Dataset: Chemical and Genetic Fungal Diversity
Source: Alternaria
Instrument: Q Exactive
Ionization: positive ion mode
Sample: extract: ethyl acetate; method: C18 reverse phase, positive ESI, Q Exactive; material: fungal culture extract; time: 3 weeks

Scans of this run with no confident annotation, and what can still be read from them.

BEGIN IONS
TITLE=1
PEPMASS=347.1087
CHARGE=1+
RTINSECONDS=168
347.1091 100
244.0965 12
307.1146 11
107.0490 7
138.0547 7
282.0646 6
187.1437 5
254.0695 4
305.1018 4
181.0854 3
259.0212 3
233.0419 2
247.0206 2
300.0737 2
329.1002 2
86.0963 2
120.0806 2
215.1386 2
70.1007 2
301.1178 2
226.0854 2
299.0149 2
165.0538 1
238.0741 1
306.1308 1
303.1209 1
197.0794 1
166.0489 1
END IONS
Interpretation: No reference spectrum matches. No formula scored well. By mass alone: 138.0547 C7H8NO2+, 120.0806 C8H10N+, 107.0490 C7H7O+, 86.0963 C5H12N+. Possible markers: 120.0806 (phenylalanine immonium), 86.0963 (leucine or isoleucine immonium).

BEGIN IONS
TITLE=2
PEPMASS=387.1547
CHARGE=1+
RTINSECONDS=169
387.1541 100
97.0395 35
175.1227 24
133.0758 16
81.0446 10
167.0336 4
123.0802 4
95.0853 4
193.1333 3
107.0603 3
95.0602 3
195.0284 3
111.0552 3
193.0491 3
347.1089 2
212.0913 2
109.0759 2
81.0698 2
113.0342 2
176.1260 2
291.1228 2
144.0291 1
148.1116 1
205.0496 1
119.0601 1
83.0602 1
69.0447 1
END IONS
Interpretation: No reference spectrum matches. Ranked ion formulas (unconfirmed): C20H23N2O6+ (93% of fragment height). Top candidate: [M+H]+ of C20H22N2O6. Assuming C20H23N2O6+: peaks explained: 291.1228 C16H19O5+, 212.0913 C10H14NO4+, 195.0284 C9H7O5+, 193.1333 C11H17N2O+, 193.0491 C10H9O4+, 175.1227 C11H15N2+, 167.0336 C8H7O4+, 133.0758 C8H9N2+, 123.0802 C8H11O+, 113.0342 C4H5N2O2+, 111.0552 C5H7N2O+, 109.0759 C6H9N2+, 107.0603 C6H7N2+, 97.0395 C4H5N2O+, 95.0853 C7H11+, 95.0602 C5H7N2+, 81.0698 C6H9+, 81.0446 C4H5N2+.

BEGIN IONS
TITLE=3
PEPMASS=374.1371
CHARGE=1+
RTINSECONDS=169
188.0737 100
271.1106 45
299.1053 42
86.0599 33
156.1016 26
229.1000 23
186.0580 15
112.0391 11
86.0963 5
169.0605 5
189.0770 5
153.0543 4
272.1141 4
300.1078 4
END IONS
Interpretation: C15H24N3O6S+; most likely C15H23N3O6S as [M+H]+. No structure assigned.
Assigned peaks: 86.0599 C4H8NO+; 86.0963 C5H12N+; 112.0391 C5H6NO2+; 153.0543 C8H9O3+; 156.1016 C8H14NO2+; 169.0605 C7H9N2O3+; 186.0580 C8H12NO2S+; 188.0737 C8H14NO2S+; 229.1000 C10H17N2O2S+; 271.1106 C12H19N2O3S+; 299.1053 C13H19N2O4S+ (C2H5NO2 lost)

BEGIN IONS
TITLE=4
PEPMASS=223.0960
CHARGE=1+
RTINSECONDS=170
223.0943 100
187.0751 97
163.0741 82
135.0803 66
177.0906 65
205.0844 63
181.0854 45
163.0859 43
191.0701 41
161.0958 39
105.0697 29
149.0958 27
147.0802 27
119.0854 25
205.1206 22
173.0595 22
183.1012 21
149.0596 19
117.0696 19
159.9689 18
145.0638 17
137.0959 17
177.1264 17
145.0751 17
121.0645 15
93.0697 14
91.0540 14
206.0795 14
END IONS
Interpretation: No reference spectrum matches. No formula scored well. Losses from the precursor: 2 H2O to 187.0751, C2H2O to 181.0854, CH2O2 to 177.0906, C2H4O2 to 163.0741. By mass alone: 149.0958 C10H13O+, 137.0959 C9H13O+, 135.0803 C9H11O+, 121.0645 C8H9O+, 119.0854 C9H11+, 117.0696 C9H9+, 105.0697 C8H9+, 93.0697 C7H9+, 91.0540 C7H7+.

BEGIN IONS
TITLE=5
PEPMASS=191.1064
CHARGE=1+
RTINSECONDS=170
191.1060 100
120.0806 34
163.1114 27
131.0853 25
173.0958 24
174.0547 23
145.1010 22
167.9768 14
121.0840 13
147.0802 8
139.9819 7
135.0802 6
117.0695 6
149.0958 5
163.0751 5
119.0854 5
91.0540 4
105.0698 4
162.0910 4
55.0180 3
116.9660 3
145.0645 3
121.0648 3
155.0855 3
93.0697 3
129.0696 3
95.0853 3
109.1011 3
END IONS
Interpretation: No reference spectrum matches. No formula scored well. Losses from the precursor: H2O to 173.0958, CO to 163.1114, CH2O2 to 145.1010, C2H4O2 to 131.0853. By mass alone: 163.1114 C11H15O+, 149.0958 C10H13O+, 145.1010 C11H13+, 135.0802 C9H11O+, 131.0853 C10H11+, 129.0696 C10H9+, 121.0648 C8H9O+, 120.0806 C8H10N+, 119.0854 C9H11+, 117.0695 C9H9+, 109.1011 C8H13+, 105.0698 C8H9+, 95.0853 C7H11+, 93.0697 C7H9+, 91.0540 C7H7+, 55.0180 C3H3O+. Possible markers: 120.0806 (phenylalanine immonium).

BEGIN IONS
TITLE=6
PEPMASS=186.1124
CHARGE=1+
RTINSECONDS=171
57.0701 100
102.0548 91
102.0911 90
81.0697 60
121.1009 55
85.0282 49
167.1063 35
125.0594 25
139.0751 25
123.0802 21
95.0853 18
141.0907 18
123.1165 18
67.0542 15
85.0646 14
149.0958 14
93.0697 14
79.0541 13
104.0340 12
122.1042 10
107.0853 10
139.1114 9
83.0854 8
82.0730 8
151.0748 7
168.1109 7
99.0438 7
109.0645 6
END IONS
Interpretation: C9H16NO3+; most likely C9H15NO3 as [M+H]+. No structure assigned.
Assigned peaks: 57.0701 C4H9+; 67.0542 C5H7+; 79.0541 C6H7+; 81.0697 C6H9+; 83.0854 C6H11+; 85.0282 C4H5O2+; 85.0646 C5H9O+; 93.0697 C7H9+ (C2H7NO3 lost); 95.0853 C7H11+ (C2H5NO3 lost); 99.0438 C5H7O2+ (C4H9NO lost); 102.0548 C4H8NO2+ (C5H8O lost); 102.0911 C5H12NO+ (C4H4O2 lost); 104.0340 C3H6NO3+ (C6H10 lost); 107.0853 C8H11+ (CH5NO3 lost); 109.0645 C7H9O+ (C2H7NO2 lost); 123.0802 C8H11O+ (CH5NO2 lost); 125.0594 C7H9O2+ (C2H7NO lost); 139.0751 C8H11O2+ (CH5NO lost); 141.0907 C8H13O2+ (CH3NO lost); 151.0748 C9H11O2+ (H2O + NH3 lost)
Chance of each structure for C9H15NO3 [M+H]+: 0.07 CC(=O)CC(=O)NC(=O)CC(C)C (in silico); 0.06 2-methyl-N-(3-oxobutanoyl)butanamide, CCC(C)C(=O)NC(=O)CC(C)=O; 0.04 N-(3-oxobutanoyl)pentanamide, CCCCC(=O)NC(=O)CC(C)=O; 0.83 none of these

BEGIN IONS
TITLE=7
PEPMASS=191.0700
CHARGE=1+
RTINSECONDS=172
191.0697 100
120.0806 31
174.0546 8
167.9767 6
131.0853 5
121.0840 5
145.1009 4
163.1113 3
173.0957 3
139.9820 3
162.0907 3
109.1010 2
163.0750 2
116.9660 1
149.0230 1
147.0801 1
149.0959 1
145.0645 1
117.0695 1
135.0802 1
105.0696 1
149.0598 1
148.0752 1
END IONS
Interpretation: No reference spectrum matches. No formula scored well. By mass alone: 131.0853 C10H11+.

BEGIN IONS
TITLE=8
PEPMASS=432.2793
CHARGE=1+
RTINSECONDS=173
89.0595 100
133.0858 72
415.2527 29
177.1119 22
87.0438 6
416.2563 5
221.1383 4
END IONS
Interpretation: Likely Nonaethylene glycol, OCCOCCOCCOCCOCCOCCOCCOCCOCCO (C18H38O10, [M+NH4]+). Likely class: Organooxygen compounds.
Assigned peaks: 87.0438 C4H7O2+; 89.0595 C4H9O2+; 133.0858 C6H13O3+; 177.1119 C8H17O4+; 415.2527 C18H39O10+ (NH3 lost)
Chance of each structure for C18H38O10 [M+NH4]+: 0.88 Nonaethylene glycol, OCCOCCOCCOCCOCCOCCOCCOCCOCCO; 0.12 none of these

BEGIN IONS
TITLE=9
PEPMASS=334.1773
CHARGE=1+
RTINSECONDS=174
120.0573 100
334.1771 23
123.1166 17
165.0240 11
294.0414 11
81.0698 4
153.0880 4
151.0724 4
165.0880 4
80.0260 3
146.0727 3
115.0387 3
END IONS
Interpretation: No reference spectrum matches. Ranked ion formulas (unconfirmed): C15H29NO5P+ (46% of fragment height). By mass alone: 123.1166 C9H15+.

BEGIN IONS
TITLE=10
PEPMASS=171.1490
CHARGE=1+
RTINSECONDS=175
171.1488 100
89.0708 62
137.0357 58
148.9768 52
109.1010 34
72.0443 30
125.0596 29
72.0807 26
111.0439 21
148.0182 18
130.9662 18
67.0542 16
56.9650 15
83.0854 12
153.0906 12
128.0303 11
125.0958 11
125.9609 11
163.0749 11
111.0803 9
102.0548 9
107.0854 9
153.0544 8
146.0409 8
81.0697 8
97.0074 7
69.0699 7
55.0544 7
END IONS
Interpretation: Tentative composition C9H19N2O+.

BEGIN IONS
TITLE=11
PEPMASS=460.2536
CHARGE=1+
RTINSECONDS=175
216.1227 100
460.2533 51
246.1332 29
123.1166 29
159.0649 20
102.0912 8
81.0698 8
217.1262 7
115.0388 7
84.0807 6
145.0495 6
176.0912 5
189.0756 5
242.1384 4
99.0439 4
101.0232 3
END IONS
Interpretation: Tentative composition C22H38NO9+.
Assigned peaks: 81.0698 C6H9+; 84.0807 C5H10N+; 102.0912 C5H12NO+; 115.0388 C5H7O3+; 123.1166 C9H15+; 145.0495 C6H9O4+; 159.0649 C7H11O4+; 176.0912 C7H14NO4+; 189.0756 C8H13O5+; 216.1227 C10H18NO4+; 246.1332 C11H20NO5+; 460.2533 C22H38NO9+ (precursor)

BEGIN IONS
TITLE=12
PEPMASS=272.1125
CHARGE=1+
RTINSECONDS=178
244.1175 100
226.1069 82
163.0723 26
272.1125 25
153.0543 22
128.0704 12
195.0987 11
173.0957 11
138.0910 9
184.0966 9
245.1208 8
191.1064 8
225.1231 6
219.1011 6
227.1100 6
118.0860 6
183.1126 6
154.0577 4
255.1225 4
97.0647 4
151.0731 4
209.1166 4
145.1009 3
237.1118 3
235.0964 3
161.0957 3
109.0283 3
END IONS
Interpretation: Tentative composition C12H18NO6+. A better scan would help confirm this.
Assigned peaks: 118.0860 C5H12NO2+; 128.0704 C6H10NO2+; 138.0910 C8H12NO+; 153.0543 C8H9O3+; 184.0966 C9H14NO3+ (C3H4O3 lost); 226.1069 C11H16NO4+ (CH2O2 lost); 244.1175 C11H18NO5+ (CO lost); 272.1125 C12H18NO6+ (precursor)

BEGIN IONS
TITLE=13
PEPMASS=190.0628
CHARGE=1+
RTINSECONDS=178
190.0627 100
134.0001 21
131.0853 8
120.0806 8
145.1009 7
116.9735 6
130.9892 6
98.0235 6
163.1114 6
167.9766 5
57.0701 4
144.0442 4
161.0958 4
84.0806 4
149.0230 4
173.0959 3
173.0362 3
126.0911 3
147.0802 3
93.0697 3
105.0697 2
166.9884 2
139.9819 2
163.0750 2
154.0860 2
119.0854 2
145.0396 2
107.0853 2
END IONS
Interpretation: C8H13ClNO2+; most likely C8H12ClNO2 as [M+H]+. No structure assigned. A better scan would help confirm this.
Assigned peaks: 57.0701 C4H9+; 84.0806 C5H10N+; 93.0697 C7H9+ (CH4ClNO2 lost); 98.0235 C4H4NO2+ (C4H9Cl lost); 105.0697 C8H9+ (H4ClNO2 lost); 107.0853 C8H11+ (H2ClNO2 lost); 116.9735 C4H2ClO2+ (C4H11N lost); 120.0806 C8H10N+ (H3ClO2 lost); 126.0911 C7H12NO+ (CHClO lost); 130.9892 C5H4ClO2+ (C3H9N lost); 134.0001 C4H5ClNO2+ (C4H8 lost); 154.0860 C8H12NO2+ (HCl lost); 173.0362 C8H10ClO2+ (NH3 lost); 190.0627 C8H13ClNO2+ (precursor)

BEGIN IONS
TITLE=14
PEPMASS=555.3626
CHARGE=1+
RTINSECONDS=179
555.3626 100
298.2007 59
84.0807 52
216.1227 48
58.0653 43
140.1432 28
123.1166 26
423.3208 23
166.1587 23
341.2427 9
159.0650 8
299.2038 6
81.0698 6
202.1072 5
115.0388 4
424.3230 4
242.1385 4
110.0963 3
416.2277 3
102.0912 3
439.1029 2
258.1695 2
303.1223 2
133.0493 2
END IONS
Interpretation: C29H51N2O8+; most likely C29H50N2O8 as [M+H]+. No structure assigned.
Assigned peaks: 58.0653 C3H8N+; 81.0698 C6H9+; 84.0807 C5H10N+; 102.0912 C5H12NO+; 110.0963 C7H12N+; 115.0388 C5H7O3+; 123.1166 C9H15+; 140.1432 C9H18N+; 159.0650 C7H11O4+; 166.1587 C11H20N+; 202.1072 C9H16NO4+; 216.1227 C10H18NO4+; 242.1385 C12H20NO4+; 298.2007 C16H28NO4+; 341.2427 C18H33N2O4+; 416.2277 C20H34NO8+; 423.3208 C24H43N2O4+; 555.3626 C29H51N2O8+ (precursor)

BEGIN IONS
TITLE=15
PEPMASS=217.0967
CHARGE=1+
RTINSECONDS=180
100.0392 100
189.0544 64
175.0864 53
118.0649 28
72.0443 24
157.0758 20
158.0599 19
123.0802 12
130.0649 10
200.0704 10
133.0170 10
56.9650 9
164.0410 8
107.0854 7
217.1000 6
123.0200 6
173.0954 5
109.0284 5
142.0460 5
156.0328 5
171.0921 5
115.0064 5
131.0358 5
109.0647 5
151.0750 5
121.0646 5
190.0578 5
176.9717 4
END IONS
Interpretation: Tentatively N-Acetyl-beta-oxotryptamine, CC(=O)NCC(=O)c1c[nH]c2ccccc12 (C12H12N2O2, [M+H]+). Likely class: Indoles and derivatives.
Assigned peaks: 72.0443 C3H6NO+; 100.0392 C4H6NO2+; 107.0854 C8H11+; 109.0284 C6H5O2+; 109.0647 C7H9O+; 118.0649 C8H8N+ (C4H5NO2 lost); 121.0646 C8H9O+ (C4H4N2O lost); 123.0802 C8H11O+ (C4H2N2O lost); 130.0649 C9H8N+ (C3H5NO2 lost); 151.0750 C9H11O2+ (C3H2N2 lost); 157.0758 C10H9N2+ (C2H4O2 lost); 158.0599 C10H8NO+ (C2H5NO lost); 171.0921 C11H11N2+ (CH2O2 lost); 175.0864 C10H11N2O+ (C2H2O lost); 200.0704 C12H10NO2+ (NH3 lost)
Chance of each structure for C12H12N2O2 [M+H]+: 0.67 N-Acetyl-beta-oxotryptamine, CC(=O)NCC(=O)c1c[nH]c2ccccc12; 0.04 N-[(1S)-1-(1H-indol-3-yl)-2-oxoethyl]acetamide, CC(=O)NC(C=O)c1c[nH]c2ccccc12; 0.29 none of these

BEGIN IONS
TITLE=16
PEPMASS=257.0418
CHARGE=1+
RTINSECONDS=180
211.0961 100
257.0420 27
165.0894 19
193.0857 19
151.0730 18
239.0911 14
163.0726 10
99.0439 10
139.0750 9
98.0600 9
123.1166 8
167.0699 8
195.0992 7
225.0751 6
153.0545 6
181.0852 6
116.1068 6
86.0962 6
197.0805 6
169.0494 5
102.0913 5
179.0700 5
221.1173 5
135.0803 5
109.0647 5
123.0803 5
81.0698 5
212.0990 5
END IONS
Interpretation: Tentative composition C12H10NaO5+. This ion alone may not settle the call. Some main peaks are unassigned, so the spectrum may be mixed.

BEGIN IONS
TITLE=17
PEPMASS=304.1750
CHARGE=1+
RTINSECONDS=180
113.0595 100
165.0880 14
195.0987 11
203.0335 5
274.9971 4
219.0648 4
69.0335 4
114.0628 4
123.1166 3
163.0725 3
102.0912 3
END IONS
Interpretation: Likely C=C(C)C(=O)OCCOCCOCCOC(=O)C(=C)C (C14H22O6, [M+NH4]+).
Assigned peaks: 113.0595 C6H9O2+
Chance of each structure for C14H22O6 [M+NH4]+: 0.73 C=C(C)C(=O)OCCOCCOCCOC(=O)C(=C)C; 0.27 none of these

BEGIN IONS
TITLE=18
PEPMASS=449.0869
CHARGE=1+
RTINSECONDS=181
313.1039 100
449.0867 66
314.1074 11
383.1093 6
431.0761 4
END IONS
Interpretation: Tentatively Cyclosulfoxicurvularin, CC1CCCC2C(C(=O)c3c(O)cc(O)cc3CC(=O)O1)C(O)(C(=O)O)C[S+]2[O-] (C19H22O9S, [M+Na]+).
Assigned peaks: 313.1039 C16H18NaO5+; 383.1093 C19H20NaO7+ (H2O2S lost); 431.0761 C19H20NaO8S+ (H2O lost); 449.0867 C19H22NaO9S+ (precursor)
Chance of each structure for C19H22O9S [M+Na]+: 0.68 Cyclosulfoxicurvularin, CC1CCCC2C(C(=O)c3c(O)cc(O)cc3CC(=O)O1)C(O)(C(=O)O)C[S+]2[O-]; 0.03 CC1CCCC(S(=O)CC(=O)C(=O)O)CC(=O)c2c(O)cc(O)cc2CC(=O)O1 (in silico); 0.29 none of these

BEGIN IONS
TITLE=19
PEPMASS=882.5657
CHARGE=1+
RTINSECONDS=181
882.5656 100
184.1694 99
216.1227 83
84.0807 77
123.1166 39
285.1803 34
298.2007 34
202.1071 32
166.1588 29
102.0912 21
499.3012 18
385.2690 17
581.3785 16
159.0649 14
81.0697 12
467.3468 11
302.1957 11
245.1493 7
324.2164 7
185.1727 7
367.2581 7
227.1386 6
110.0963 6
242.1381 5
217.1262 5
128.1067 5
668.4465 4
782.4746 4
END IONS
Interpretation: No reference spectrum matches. No formula scored well. By mass alone: 166.1588 C11H20N+, 159.0649 C7H11O4+, 128.1067 C7H14NO+, 123.1166 C9H15+, 110.0963 C7H12N+, 102.0912 C5H12NO+, 84.0807 C5H10N+, 81.0697 C6H9+. Possible markers: 84.0807 (lysine or pipecolate immonium).
